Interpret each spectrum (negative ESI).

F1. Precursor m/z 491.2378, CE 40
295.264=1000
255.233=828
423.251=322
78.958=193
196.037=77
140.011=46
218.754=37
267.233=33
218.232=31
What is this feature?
Best ion formula, uncertain: C21H41NaO9P-. This ion alone may not settle the call. Estimated probability 0.70. RT 10.2 min.
Peak formulas, by exact mass: 78.958 = O3P-; 255.233 = C16H31O2-; 295.264 = C19H35O2-; 423.251 = C20H40O7P-

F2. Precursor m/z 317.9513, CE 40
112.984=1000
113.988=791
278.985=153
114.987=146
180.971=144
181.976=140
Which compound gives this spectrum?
Likely inorganic or metal-containing ion. This scan alone may not settle the call. Estimated probability 0.78. RT 10.2 min.

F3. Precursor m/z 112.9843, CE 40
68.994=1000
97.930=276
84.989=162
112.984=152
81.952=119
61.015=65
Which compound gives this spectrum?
Tentatively Trifluoroacetic acid, O=C(O)C(F)(F)F or a related isomer (C2HF3O2, [M-H]-). Class: Carboxylic acids and derivatives. Estimated probability 0.52. RT 10.2 min.
Peak formulas, by exact mass: 68.994 = CF3-; 84.989 = CF3O-; 112.984 = C2F3O2- precursor
Structure candidates for C2HF3O2 [M-H]-, most likely first: 0.48 Trifluoroacetic acid, O=C(O)C(F)(F)F; 0.52 other

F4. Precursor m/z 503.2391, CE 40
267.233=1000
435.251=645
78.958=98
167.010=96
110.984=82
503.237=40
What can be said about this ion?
Likely the lipid LPA 18:1 (C21H41O7P, [M-H+HCOONa]-). This ion alone may not settle the call. Estimated probability 0.79. RT 10.2 min.
Peak formulas, by exact mass: 78.958 = O3P-; 267.233 = C17H31O2-; 435.251 = C21H40O7P-; 503.237 = C22H41NaO9P- precursor

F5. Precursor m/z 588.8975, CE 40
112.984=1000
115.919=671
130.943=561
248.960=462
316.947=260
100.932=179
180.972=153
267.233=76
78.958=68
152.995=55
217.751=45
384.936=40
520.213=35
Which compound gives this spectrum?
Likely inorganic or metal-containing ion. Estimated probability 0.80. RT 10.2 min.

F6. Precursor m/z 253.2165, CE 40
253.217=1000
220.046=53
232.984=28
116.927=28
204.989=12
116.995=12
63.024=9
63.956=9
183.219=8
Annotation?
Best ion formula, uncertain: C16H29O2-. May be an in-source fragment. RT 10.3 min.

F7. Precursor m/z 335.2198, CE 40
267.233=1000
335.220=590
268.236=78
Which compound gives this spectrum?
Likely formula C18H34O4 ([M+Na-2H]-, ion C18H32NaO4-). This ion alone may not settle the call. Estimated probability 0.86. RT 10.3 min.
Peak formulas, by exact mass: 267.233 = C17H31O2-; 335.220 = C18H32NaO4- precursor

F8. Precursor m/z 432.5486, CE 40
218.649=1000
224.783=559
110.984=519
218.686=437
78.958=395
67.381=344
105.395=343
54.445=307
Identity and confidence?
Likely inorganic or metal-containing ion. Estimated probability 0.80. RT 10.4 min.

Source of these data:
Source: Edwardsiella tarda
Acquired on: Agilent 6470A
Preparation in this study: Cells grown in M9 with or without Arg for 5 h, quenched in cold methanol, extracted with methanol, dried, redissolved in 80% methanol; Vanquish UHPLC with C18 column, Orbitrap MS, Compound Discoverer.
Sample metadata: material: Bacterial cells; time: 5 h; strain: ATCC 15947; medium: M9 minimal medium; treatment: control (no arginine)
Study: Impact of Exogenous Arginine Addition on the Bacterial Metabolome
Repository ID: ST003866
